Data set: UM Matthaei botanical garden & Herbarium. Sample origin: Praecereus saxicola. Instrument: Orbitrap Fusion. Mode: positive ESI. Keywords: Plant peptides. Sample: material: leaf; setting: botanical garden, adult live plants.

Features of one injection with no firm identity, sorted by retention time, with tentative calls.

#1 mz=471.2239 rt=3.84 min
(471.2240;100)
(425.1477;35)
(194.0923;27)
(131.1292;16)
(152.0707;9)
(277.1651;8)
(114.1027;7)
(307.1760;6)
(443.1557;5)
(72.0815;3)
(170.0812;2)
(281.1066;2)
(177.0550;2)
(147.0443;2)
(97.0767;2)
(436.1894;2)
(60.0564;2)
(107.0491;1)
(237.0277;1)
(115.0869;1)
Fragments with one fitting formula: 170.0812 C8H12NO3+, 152.0707 C8H10NO2+, 131.1292 C5H15N4+, 114.1027 C5H12N3+.

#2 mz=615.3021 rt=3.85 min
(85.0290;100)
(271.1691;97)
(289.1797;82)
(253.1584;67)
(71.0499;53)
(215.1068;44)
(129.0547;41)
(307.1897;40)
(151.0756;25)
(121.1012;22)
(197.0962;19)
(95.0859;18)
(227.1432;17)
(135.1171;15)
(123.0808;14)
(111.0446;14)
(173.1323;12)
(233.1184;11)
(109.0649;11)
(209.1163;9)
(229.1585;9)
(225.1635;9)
Fragments with one fitting formula: 173.1323 C13H17+, 151.0756 C9H11O2+, 135.1171 C10H15+, 129.0547 C6H9O3+, 123.0808 C8H11O+, 121.1012 C9H13+, 109.0649 C7H9O+, 95.0859 C7H11+.

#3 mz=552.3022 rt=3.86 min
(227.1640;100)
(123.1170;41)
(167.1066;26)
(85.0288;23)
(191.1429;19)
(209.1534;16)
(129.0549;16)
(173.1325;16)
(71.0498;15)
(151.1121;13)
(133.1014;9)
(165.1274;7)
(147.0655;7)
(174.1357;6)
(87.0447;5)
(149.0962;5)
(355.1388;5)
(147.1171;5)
Fragments with one fitting formula: 173.1325 C13H17+, 167.1066 C10H15O2+, 165.1274 C11H17O+, 151.1121 C10H15O+, 149.0962 C10H13O+, 147.0655 C6H11O4+, 133.1014 C10H13+, 129.0549 C6H9O3+, 123.1170 C9H15+, 85.0288 C4H5O2+. Candidate ion formulas, none certain: C25H46NO12+ (83% of fragment height).

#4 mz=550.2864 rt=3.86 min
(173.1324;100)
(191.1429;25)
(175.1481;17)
Likely formula C25H40O12 ([M+NH4]+, ion C25H44NO12+).
Peak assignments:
- 191.1429: C13H19O+
- 175.1481: C13H19+
- 173.1324: C13H17+

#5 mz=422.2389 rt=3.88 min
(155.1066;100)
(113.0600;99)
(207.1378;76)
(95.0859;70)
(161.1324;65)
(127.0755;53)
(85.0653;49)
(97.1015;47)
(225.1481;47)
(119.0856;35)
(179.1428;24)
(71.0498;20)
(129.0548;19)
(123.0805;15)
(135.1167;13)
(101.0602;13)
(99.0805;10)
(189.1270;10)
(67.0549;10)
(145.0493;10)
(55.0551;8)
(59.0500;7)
Likely formula C19H32O9 ([M+NH4]+, ion C19H36NO9+).
Peak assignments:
- 225.1481: C13H21O3+
- 207.1378: C13H19O2+
- 189.1270: C13H17O+
- 179.1428: C12H19O+
- 161.1324: C12H17+
- 155.1066: C9H15O2+
- 145.0493: C6H9O4+
- 135.1167: C10H15+
- 129.0548: C6H9O3+
- 127.0755: C7H11O2+
- 123.0805: C8H11O+
- 119.0856: C9H11+
- 113.0600: C6H9O2+
- 101.0602: C5H9O2+
- 99.0805: C6H11O+
- 97.1015: C7H13+
- 95.0859: C7H11+
- 85.0653: C5H9O+
- 71.0498: C4H7O+
- 67.0549: C5H7+
- 59.0500: C3H7O+
- 55.0551: C4H7+

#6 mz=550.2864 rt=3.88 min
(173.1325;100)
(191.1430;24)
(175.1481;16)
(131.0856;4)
Likely formula C25H40O12 ([M+NH4]+, ion C25H44NO12+).
Peak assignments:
- 191.1430: C13H19O+
- 175.1481: C13H19+
- 173.1325: C13H17+
- 131.0856: C10H11+

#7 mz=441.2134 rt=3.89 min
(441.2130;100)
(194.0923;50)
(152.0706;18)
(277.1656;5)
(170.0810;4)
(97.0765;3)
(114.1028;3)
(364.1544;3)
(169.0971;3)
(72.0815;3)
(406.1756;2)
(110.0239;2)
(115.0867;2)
Candidate ion formulas, none certain: C23H29N4O5+ (89% of fragment height). If right, neutral C23H28N4O5, [M+H]+. If C23H29N4O5+: assigned ions: 406.1756 C23H24N3O4+, 364.1544 C22H22NO4+, 277.1656 C14H21N4O2+, 194.0923 C9H12N3O2+, 170.0810 C8H12NO3+, 169.0971 C8H13N2O2+, 152.0706 C8H10NO2+, 115.0867 C5H11N2O+, 114.1028 C5H12N3+, 110.0239 C5H4NO2+, 97.0765 C5H9N2+, 72.0815 C4H10N+.

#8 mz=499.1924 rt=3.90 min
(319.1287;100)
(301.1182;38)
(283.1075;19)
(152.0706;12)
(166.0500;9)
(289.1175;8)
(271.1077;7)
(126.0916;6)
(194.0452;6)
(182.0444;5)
Likely formula C22H30N2O11 ([M+H]+, ion C22H31N2O11+).
Peak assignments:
- 319.1287: C16H19N2O5+
- 301.1182: C16H17N2O4+
- 289.1175: C15H17N2O4+
- 271.1077: C15H15N2O3+
- 194.0452: C9H8NO4+
- 182.0444: C8H8NO4+
- 166.0500: C8H8NO3+
- 152.0706: C8H10NO2+
- 126.0916: C7H12NO+

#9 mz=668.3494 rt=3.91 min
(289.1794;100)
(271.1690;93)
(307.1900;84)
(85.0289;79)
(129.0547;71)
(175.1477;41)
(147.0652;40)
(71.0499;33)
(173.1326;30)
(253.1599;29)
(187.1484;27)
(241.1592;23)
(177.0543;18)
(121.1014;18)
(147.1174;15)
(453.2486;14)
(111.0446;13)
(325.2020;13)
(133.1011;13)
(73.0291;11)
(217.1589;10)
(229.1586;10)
Best ion formula, uncertain: C30H54NO15+. This ion alone may not settle the call.
Peak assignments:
- 307.1900: C18H27O4+
- 289.1794: C18H25O3+
- 271.1690: C18H23O2+
- 241.1592: C17H21O+
- 229.1586: C16H21O+
- 217.1589: C15H21O+
- 187.1484: C14H19+
- 177.0543: C10H9O3+
- 175.1477: C13H19+
- 173.1326: C13H17+
- 147.1174: C11H15+
- 147.0652: C6H11O4+
- 133.1011: C10H13+
- 129.0547: C6H9O3+
- 121.1014: C9H13+
- 111.0446: C6H7O2+
- 85.0289: C4H5O2+
- 73.0291: C3H5O2+
- 71.0499: C4H7O+

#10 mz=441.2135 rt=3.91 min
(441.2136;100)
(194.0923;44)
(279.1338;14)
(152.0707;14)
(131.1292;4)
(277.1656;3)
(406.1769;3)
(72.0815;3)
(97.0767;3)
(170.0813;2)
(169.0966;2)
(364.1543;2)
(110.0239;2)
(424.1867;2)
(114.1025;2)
Fragments with one fitting formula: 170.0813 C8H12NO3+, 152.0707 C8H10NO2+, 131.1292 C5H15N4+.

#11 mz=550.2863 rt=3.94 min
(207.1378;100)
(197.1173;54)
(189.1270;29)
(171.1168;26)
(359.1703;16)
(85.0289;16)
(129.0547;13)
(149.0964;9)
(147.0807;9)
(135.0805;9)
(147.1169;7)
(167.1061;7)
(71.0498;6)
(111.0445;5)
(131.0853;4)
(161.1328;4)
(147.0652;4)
Likely formula C25H40O12 ([M+NH4]+, ion C25H44NO12+). This scan alone may not settle the call.
Peak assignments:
- 359.1703: C17H27O8+
- 207.1378: C13H19O2+
- 197.1173: C11H17O3+
- 189.1270: C13H17O+
- 171.1168: C13H15+
- 167.1061: C10H15O2+
- 161.1328: C12H17+
- 149.0964: C10H13O+
- 147.1169: C11H15+
- 147.0807: C10H11O+
- 147.0652: C6H11O4+
- 135.0805: C9H11O+
- 131.0853: C10H11+
- 129.0547: C6H9O3+
- 111.0445: C6H7O2+
- 85.0289: C4H5O2+
- 71.0498: C4H7O+

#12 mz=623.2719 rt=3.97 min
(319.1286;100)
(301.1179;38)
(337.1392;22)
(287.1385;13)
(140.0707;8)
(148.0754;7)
Fragments with one fitting formula: 148.0754 C9H10NO+, 140.0707 C7H10NO2+.

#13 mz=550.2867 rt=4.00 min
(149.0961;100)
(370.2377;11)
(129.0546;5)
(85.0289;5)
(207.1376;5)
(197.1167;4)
Likely formula C25H40O12 ([M+NH4]+, ion C25H44NO12+). This scan alone may not settle the call.
Peak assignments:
- 370.2377: C23H32NO3+
- 207.1376: C13H19O2+
- 197.1167: C11H17O3+
- 149.0961: C10H13O+
- 129.0546: C6H9O3+
- 85.0289: C4H5O2+

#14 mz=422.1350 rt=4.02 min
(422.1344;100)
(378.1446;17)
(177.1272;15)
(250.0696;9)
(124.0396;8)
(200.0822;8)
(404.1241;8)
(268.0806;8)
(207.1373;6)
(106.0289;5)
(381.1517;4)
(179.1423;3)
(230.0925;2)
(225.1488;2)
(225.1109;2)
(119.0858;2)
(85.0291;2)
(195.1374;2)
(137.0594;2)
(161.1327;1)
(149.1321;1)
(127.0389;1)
Losses from the precursor: H2O to 404.1241, CO2 to 378.1446. Fragments with one fitting formula: 161.1327 C12H17+, 149.1321 C11H17+, 127.0389 C6H7O3+, 124.0396 C6H6NO2+, 119.0858 C9H11+.

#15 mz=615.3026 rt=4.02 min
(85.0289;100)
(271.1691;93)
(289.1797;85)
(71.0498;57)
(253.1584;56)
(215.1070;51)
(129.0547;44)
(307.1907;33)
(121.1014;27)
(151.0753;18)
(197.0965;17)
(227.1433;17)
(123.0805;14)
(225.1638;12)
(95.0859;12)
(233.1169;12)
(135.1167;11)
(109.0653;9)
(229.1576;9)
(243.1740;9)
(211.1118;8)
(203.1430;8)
Fragments with one fitting formula: 151.0753 C9H11O2+, 135.1167 C10H15+, 129.0547 C6H9O3+, 123.0805 C8H11O+, 121.1014 C9H13+, 109.0653 C7H9O+, 95.0859 C7H11+.

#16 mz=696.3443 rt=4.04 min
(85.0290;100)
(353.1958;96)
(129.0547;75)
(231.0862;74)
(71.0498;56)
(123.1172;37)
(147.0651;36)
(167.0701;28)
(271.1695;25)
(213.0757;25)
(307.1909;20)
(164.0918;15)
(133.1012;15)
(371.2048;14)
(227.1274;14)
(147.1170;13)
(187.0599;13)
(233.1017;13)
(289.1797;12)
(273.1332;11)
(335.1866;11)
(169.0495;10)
Fragments with one fitting formula: 169.0495 C8H9O4+, 164.0918 C6H14NO4+, 147.1170 C11H15+, 147.0651 C6H11O4+, 133.1012 C10H13+, 129.0547 C6H9O3+, 123.1172 C9H15+.

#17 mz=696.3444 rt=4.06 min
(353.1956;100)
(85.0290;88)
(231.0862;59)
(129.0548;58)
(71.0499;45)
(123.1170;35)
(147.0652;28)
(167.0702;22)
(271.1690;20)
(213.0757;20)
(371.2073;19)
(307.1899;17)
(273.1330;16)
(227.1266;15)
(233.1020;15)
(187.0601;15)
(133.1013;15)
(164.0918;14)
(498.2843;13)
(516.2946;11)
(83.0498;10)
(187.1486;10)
Fragments with one fitting formula: 167.0702 C9H11O3+, 164.0918 C6H14NO4+, 147.0652 C6H11O4+, 133.1013 C10H13+, 129.0548 C6H9O3+, 123.1170 C9H15+.

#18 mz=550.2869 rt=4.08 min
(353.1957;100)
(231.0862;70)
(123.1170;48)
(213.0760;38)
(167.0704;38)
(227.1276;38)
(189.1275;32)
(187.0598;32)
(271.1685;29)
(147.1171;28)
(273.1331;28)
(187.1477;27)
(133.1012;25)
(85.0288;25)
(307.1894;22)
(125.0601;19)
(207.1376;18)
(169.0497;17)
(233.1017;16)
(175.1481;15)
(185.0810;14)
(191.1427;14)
Best ion formula, uncertain: C25H44NO12+. This scan alone may not settle the call.
Peak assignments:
- 353.1957: C19H29O6+
- 273.1331: C13H21O6+
- 271.1685: C18H23O2+
- 233.1017: C10H17O6+
- 231.0862: C10H15O6+
- 227.1276: C12H19O4+
- 213.0760: C10H13O5+
- 207.1376: C13H19O2+
- 191.1427: C13H19O+
- 189.1275: C13H17O+
- 187.1477: C14H19+
- 187.0598: C8H11O5+
- 185.0810: C9H13O4+
- 175.1481: C13H19+
- 169.0497: C8H9O4+
- 167.0704: C9H11O3+
- 147.1171: C11H15+
- 133.1012: C10H13+
- 125.0601: C7H9O2+
- 123.1170: C9H15+
- 85.0288: C4H5O2+

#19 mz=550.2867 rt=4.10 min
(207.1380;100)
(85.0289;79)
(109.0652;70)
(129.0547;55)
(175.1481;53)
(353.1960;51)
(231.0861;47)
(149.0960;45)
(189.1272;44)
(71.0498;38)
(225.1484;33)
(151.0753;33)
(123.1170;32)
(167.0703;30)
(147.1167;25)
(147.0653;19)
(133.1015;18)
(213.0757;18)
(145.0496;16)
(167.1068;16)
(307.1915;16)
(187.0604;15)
Likely formula C25H40O12 ([M+NH4]+, ion C25H44NO12+).
Peak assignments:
- 353.1960: C19H29O6+
- 231.0861: C10H15O6+
- 225.1484: C13H21O3+
- 213.0757: C10H13O5+
- 207.1380: C13H19O2+
- 189.1272: C13H17O+
- 187.0604: C8H11O5+
- 175.1481: C13H19+
- 167.1068: C10H15O2+
- 167.0703: C9H11O3+
- 151.0753: C9H11O2+
- 149.0960: C10H13O+
- 147.1167: C11H15+
- 147.0653: C6H11O4+
- 145.0496: C6H9O4+
- 133.1015: C10H13+
- 129.0547: C6H9O3+
- 123.1170: C9H15+
- 109.0652: C7H9O+
- 85.0289: C4H5O2+
- 71.0498: C4H7O+

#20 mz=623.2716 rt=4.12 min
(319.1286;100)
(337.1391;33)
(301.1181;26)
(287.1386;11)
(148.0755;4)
Best ion formula, uncertain: C32H39N4O9+. This scan alone may not settle the call.
Peak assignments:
- 337.1391: C16H21N2O6+
- 319.1286: C16H19N2O5+
- 301.1181: C16H17N2O4+
- 287.1386: C16H19N2O3+
- 148.0755: C9H10NO+

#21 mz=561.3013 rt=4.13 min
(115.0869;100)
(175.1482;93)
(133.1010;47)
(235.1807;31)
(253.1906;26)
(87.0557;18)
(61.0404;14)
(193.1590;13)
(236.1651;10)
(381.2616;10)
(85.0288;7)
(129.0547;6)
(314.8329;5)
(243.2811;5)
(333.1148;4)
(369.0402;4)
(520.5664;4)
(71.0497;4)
Candidate ion formulas, none certain: C26H45N2O11+ (72% of fragment height). If C26H45N2O11+: fragments: 333.1148 C9H21N2O11+, 253.1906 C14H25N2O2+, 236.1651 C14H22NO2+, 235.1807 C14H23N2O+, 193.1590 C13H21O+, 175.1482 C13H19+, 133.1010 C10H13+, 129.0547 C6H9O3+, 115.0869 C5H11N2O+, 87.0557 C3H7N2O+, 85.0288 C4H5O2+, 71.0497 C4H7O+.

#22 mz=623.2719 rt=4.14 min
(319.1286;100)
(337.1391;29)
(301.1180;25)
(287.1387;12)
Best ion formula, uncertain: C32H39N4O9+. This scan alone may not settle the call.
Peak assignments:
- 337.1391: C16H21N2O6+
- 319.1286: C16H19N2O5+
- 301.1180: C16H17N2O4+
- 287.1387: C16H19N2O3+
